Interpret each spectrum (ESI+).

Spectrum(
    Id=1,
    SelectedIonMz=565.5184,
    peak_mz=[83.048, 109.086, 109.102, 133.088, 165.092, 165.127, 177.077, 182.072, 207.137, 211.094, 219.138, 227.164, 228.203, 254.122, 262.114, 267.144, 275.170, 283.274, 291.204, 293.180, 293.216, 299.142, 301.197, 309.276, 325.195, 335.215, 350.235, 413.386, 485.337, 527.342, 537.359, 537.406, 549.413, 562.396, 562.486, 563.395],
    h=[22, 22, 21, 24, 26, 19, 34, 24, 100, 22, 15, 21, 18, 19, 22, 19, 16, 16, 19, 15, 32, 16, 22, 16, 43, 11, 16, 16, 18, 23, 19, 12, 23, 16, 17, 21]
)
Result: The ion is C36H69O4+. This scan alone may not settle the call. Much of the strong signal is not assigned to this ion. tR 7.8 min.

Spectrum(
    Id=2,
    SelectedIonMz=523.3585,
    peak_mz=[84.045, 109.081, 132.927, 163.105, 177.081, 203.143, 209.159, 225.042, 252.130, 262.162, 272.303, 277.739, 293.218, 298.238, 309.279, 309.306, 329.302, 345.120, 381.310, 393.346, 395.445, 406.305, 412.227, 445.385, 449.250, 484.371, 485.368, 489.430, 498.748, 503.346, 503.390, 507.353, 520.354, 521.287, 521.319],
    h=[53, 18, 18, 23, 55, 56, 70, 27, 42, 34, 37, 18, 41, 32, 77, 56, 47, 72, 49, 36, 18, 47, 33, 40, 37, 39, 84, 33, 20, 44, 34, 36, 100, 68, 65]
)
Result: The ion is C28H52NaO7+. This ion alone may not settle the call. tR 7.8 min.

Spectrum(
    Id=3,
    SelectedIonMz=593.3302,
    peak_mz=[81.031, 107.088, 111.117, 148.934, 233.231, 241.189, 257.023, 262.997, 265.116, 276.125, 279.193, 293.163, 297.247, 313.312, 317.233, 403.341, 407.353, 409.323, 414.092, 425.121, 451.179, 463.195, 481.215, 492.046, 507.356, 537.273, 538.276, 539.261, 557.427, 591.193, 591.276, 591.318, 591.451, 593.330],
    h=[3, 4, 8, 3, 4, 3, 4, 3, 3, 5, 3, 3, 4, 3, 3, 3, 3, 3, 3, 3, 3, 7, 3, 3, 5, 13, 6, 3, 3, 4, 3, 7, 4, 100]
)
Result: Mass differences fit C4H8 to 537.273. By mass alone: 111.117 C8H15+. tR 7.9 min.

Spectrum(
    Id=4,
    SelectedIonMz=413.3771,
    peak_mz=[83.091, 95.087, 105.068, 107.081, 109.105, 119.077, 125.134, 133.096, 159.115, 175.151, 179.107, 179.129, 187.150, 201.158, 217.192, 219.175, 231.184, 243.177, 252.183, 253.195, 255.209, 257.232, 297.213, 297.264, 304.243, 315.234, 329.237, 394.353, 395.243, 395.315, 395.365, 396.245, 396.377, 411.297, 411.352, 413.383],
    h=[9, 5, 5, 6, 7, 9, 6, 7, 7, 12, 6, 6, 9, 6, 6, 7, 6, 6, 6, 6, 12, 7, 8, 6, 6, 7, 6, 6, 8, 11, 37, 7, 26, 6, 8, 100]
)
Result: Best ion formula, uncertain: C29H49O+. tR 7.9 min.

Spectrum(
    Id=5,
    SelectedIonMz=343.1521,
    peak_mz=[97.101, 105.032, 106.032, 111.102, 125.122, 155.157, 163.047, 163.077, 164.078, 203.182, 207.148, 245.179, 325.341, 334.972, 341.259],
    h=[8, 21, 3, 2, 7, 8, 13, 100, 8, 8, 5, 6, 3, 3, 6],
    ann=["C7H13+", "C7H5O+ benzoyl", "", "", "", "", "", "C10H11O2+", "", "", "", "", "", "", ""]
)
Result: [M+H]+ of C20H22O5, probably Di(propylene glycol) dibenzoate, CC(COCC(C)OC(=O)c1ccccc1)OC(=O)c1ccccc1. This scan alone may not settle the call. tR 8.0 min.
Chance of each structure for C20H22O5 [M+H]+: Di(propylene glycol) dibenzoate, CC(COCC(C)OC(=O)c1ccccc1)OC(=O)c1ccccc1 (76%); 2-(2-benzoyloxypropoxy)propyl benzoate, CC(COC(=O)c1ccccc1)OCC(C)OC(=O)c1ccccc1 (5%); 3-(3-benzoyloxypropoxy)propyl benzoate, O=C(OCCCOCCCOC(=O)c1ccccc1)c1ccccc1 (3%); not listed (16%)

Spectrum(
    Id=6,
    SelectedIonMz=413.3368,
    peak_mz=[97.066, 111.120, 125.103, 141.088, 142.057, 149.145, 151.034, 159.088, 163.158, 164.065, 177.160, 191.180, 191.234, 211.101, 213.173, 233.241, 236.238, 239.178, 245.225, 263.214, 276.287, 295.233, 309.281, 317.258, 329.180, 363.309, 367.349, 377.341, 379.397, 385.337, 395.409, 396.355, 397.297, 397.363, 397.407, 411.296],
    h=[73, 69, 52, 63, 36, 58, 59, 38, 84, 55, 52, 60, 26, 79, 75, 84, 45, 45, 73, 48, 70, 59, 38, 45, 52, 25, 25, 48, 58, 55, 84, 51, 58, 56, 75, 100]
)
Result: Best ion formula, uncertain: C28H45O2+. This scan alone may not settle the call. Much of the strong signal is not assigned to this ion. tR 8.0 min.

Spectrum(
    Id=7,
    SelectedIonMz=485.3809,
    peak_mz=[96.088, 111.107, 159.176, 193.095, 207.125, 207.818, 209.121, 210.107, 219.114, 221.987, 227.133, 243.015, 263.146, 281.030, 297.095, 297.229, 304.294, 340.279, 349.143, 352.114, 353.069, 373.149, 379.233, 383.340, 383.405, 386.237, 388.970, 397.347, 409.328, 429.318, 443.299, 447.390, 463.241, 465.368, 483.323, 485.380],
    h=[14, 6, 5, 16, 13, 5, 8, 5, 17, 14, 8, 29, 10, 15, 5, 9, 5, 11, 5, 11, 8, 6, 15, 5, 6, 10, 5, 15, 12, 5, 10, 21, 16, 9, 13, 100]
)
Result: Mass differences fit C4H8 to 429.318. By mass alone: 159.176 C10H23O+. tR 8.0 min.

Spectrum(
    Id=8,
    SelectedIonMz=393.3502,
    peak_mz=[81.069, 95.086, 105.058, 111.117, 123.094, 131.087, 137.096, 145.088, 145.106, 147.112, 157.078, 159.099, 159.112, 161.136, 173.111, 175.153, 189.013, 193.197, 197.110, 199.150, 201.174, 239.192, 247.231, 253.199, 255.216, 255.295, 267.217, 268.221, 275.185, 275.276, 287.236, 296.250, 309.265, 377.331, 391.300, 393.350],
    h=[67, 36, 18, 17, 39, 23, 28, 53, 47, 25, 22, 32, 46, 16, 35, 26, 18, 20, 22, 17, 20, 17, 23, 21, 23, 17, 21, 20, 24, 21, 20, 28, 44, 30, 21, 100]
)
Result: Best ion formula, uncertain: C29H45+. This scan alone may not settle the call. Much of the strong signal is not assigned to this ion. tR 8.1 min.

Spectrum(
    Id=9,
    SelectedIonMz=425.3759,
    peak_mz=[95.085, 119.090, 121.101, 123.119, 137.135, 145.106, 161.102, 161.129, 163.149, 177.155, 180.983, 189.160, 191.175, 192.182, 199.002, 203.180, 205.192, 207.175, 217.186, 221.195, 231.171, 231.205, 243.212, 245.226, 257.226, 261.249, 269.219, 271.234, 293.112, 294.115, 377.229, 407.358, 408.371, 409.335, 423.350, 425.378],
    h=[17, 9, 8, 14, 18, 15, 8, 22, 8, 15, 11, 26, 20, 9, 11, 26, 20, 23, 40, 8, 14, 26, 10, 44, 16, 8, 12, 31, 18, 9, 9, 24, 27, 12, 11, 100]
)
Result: Best ion formula, uncertain: C30H49O+. Much of the strong signal is not assigned to this ion. tR 8.2 min.

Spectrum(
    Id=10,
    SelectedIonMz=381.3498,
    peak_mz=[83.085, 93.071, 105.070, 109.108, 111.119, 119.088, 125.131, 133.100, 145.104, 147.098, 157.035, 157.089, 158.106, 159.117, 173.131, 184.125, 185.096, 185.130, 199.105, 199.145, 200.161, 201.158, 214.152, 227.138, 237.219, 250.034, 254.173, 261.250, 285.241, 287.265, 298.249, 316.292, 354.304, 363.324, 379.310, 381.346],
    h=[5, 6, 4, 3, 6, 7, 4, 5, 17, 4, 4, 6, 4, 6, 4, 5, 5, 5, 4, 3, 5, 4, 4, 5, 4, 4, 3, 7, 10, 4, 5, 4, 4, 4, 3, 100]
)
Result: By mass alone: 159.117 C12H15+, 125.131 C9H17+, 93.071 C7H9+, 83.085 C6H11+. tR 8.2 min.

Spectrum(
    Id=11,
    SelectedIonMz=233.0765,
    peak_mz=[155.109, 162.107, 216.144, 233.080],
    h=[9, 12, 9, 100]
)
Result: The ion is C11H14NaO4+. This ion alone may not settle the call. tR 8.2 min.

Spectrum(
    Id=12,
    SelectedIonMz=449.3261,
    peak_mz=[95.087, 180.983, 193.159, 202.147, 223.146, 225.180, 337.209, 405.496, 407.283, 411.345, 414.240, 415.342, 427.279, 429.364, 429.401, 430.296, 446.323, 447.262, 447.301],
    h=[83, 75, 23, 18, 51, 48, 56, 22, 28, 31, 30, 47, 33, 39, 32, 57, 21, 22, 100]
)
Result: Best ion formula, uncertain: C25H46NaO5+. This ion alone may not settle the call. tR 8.2 min.

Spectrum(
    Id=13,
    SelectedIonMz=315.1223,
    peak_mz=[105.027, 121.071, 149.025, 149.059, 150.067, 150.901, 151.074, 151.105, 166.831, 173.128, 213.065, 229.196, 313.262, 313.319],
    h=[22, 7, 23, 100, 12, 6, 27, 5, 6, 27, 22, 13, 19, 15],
    ann=["", "", "C8H5O3+", "C9H9O2+", "", "", "C9H11O2+", "", "", "", "", "", "", ""]
)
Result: Tentatively Diethylene glycol dibenzoate, O=C(OCCOCCOC(=O)c1ccccc1)c1ccccc1 (C18H18O5, [M+H]+). This scan alone may not settle the call. tR 8.3 min.
Chance of each structure for C18H18O5 [M+H]+: Diethylene glycol dibenzoate, O=C(OCCOCCOC(=O)c1ccccc1)c1ccccc1 (55%); not listed (45%)

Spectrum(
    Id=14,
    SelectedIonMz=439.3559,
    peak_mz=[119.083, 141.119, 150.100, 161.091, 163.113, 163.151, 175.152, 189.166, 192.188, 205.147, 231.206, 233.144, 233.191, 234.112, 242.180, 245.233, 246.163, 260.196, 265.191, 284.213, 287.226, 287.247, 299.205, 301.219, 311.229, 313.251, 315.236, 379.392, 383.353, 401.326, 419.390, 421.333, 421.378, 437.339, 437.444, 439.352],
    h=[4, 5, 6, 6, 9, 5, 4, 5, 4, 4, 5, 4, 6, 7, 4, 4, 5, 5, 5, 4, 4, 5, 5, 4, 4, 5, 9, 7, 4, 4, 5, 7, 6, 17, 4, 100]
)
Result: Best ion formula, uncertain: C30H47O2+. tR 8.3 min.

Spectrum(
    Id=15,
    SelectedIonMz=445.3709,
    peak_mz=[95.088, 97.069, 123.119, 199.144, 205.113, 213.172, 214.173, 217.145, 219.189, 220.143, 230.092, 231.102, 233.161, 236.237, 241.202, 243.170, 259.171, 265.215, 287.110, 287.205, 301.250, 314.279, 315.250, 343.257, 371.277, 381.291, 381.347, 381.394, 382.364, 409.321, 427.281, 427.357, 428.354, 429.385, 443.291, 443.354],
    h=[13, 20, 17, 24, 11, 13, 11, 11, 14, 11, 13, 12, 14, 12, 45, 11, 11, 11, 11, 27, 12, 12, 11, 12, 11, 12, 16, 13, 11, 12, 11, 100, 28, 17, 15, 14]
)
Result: Best ion formula, uncertain: C29H49O3+. This scan alone may not settle the call. Much of the strong signal is not assigned to this ion. tR 8.3 min.

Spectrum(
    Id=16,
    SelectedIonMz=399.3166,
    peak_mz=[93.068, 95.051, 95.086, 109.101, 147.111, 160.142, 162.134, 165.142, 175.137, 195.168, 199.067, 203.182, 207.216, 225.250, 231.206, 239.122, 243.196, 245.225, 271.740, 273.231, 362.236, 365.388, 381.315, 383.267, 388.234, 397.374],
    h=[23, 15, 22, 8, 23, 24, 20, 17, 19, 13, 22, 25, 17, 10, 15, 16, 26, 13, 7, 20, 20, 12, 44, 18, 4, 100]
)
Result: By mass alone: 147.111 C6H15N2O2+, 95.086 C7H11+. tR 8.3 min.

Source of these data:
Sample origin: Homo sapiens
Instrument: maXis
Material: skin swab
Extract: 80% methanol
Clinical group: deceased
Method: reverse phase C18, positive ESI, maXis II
Treatment: decomposition of donor body outdoors
Project: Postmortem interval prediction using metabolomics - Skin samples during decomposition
